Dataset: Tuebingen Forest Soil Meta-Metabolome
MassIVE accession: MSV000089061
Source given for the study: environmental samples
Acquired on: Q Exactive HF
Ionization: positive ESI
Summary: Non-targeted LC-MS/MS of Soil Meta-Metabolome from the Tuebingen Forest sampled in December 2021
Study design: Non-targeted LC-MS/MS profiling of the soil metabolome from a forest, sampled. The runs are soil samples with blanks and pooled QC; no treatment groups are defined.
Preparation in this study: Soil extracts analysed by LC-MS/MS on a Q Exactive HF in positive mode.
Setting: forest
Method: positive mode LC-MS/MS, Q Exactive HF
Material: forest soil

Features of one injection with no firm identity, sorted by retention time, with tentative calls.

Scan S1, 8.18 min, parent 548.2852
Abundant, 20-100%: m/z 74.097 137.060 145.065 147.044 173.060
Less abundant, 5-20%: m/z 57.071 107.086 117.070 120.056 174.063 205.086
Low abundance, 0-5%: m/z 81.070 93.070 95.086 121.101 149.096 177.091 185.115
Tentative composition C29H42NO9+. This ion alone may not settle the call. Estimated probability 0.70.

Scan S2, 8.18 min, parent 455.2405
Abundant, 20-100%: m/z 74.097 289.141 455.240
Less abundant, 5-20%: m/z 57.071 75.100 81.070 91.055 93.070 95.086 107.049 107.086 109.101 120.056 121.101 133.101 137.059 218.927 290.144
Tentative composition C25H36NaO6+. This ion alone may not settle the call. Much of the strong signal is not assigned to this ion.

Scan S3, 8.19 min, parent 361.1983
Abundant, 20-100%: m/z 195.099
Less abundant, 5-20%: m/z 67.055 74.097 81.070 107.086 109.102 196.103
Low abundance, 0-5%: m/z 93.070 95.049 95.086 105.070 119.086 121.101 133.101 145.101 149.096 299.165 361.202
Peaks explained: 195.099 C9H16NaO3+, 109.102 C8H13+, 107.086 C8H11+, 81.070 C6H9+. Tentative composition C19H30NaO5+. Estimated probability 0.80.

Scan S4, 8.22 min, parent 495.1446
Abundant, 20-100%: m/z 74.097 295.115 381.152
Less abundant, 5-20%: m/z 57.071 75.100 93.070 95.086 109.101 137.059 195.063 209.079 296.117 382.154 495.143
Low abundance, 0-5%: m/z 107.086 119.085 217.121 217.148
Small ions: 95.086 C7H11+, 74.097 C4H12N+, 57.071 C4H9+. No confident formula. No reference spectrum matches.

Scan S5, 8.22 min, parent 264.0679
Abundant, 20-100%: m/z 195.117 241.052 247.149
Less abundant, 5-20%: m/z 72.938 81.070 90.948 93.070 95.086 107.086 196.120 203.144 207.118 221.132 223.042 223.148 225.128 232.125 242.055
Small ions: 107.086 C8H11+, 93.070 C7H9+, 81.070 C6H9+. No confident formula. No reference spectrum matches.

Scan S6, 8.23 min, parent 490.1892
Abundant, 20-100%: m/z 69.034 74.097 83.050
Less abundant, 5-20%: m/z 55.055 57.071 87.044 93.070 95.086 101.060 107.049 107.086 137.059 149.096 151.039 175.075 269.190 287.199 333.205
Small ions: 83.050 C5H7O+, 74.097 C4H12N+, 69.034 C4H5O+. No confident formula. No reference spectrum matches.

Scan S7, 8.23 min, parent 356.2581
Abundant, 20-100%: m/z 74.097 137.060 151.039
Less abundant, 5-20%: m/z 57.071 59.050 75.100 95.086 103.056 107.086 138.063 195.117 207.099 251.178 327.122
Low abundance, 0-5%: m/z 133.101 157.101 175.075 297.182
The ion is C23H34NO2+. This scan alone may not settle the call. Estimated probability 0.95.

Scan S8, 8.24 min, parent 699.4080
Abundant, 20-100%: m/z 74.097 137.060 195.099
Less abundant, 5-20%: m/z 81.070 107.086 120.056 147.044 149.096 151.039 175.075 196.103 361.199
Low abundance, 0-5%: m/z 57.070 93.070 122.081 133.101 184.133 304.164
Assigned ions: 361.199 C19H30NaO5+, 195.099 C9H16NaO3+, 151.039 C8H7O3+, 137.060 C8H9O2+. Tentative composition C38H60NaO10+. Estimated probability 0.80.
